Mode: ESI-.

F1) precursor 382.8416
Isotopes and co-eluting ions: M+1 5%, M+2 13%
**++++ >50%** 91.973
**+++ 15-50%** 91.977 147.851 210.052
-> Reads as inorganic or metal-containing ion. It comes off at 10.5 min. CE 53.

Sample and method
Sample origin: Rattus norvegicus
Acquired on: Thermo Q Exactive Orbitrap
Treatment: fluoxetine
Material: serum
Health: control (group housed)
Time: 3 weeks treatment
Dose: 15 mg/kg/day
Sample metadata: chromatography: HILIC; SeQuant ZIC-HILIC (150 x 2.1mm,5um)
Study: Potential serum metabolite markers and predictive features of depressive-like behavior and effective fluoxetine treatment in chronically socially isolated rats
